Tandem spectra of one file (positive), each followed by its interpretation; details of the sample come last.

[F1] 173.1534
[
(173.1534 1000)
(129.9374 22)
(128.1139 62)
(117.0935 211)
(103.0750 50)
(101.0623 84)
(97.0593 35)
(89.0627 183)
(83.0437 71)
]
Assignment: Ion formula C10H21O2+; adduct and structure open. This scan alone may not settle the call. Retention 331 s.

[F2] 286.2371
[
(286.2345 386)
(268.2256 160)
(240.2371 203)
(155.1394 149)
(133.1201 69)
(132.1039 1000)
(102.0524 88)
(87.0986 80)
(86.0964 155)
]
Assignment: Ion formula C16H32NO3+; adduct and structure open. This scan alone may not settle the call. Much of the strong signal is not assigned to this ion. Retention 343 s.

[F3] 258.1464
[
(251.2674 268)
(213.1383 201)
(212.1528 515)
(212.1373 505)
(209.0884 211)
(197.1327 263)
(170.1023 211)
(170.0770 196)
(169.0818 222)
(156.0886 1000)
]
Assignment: Tentative composition C16H20NO2+. This scan alone may not settle the call. Retention 327 s.

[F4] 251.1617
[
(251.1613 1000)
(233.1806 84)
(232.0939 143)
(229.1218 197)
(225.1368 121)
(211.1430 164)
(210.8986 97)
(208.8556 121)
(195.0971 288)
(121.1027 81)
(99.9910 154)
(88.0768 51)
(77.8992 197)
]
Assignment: Tentative composition C15H23O3+. This scan alone may not settle the call. Much of the strong signal is not assigned to this ion. Retention 316 s.

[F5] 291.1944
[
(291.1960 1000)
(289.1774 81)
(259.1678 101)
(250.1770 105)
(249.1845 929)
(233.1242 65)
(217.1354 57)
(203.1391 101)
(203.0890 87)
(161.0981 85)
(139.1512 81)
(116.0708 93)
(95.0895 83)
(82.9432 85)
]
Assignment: Ion C18H27O3+, likely [M+H]+ of C18H26O3; structure open. This scan alone may not settle the call. Retention 341 s.
Ranked candidates for C18H26O3 [M+H]+: Octinoxate, CCCCC(CC)COC(=O)C=Cc1ccc(OC)cc1 11%; other 89%

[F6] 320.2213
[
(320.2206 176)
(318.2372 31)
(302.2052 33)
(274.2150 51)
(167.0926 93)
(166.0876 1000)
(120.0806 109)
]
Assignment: Likely Phe-C10:0, CCCCCCCCCC(=O)NC(Cc1ccccc1)C(=O)O (C19H29NO3, [M+H]+). Class: Carboxylic acids and derivatives. Retention 344 s.
Ranked candidates for C19H29NO3 [M+H]+: Phe-C10:0, CCCCCCCCCC(=O)NC(Cc1ccccc1)C(=O)O 74%; other 26%

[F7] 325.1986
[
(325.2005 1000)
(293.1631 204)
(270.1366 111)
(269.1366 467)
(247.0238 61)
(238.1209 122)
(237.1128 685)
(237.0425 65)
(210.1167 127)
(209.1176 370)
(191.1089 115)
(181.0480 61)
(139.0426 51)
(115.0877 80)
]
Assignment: Ion C18H29O5+, likely [M+H]+ of C18H28O5; structure open. This scan alone may not settle the call. Retention 339 s.

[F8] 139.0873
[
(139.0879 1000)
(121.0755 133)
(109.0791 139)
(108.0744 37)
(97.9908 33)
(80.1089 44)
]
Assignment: Ion formula C7H11N2O+; adduct and structure open. This scan alone may not settle the call. Retention 320 s.

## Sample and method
Source: Staphylococcus saprophyticus
Mass spectrometer: maXis
Study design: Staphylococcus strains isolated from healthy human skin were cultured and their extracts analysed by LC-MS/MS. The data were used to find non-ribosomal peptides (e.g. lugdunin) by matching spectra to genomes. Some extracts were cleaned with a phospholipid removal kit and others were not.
This injection: setting: healthy human skin isolate; extract: methanol; material: bacterial culture supernatant extract; medium: Tryptic Soy Broth
Data set: Staphylococcus healthy skin isolates
Repository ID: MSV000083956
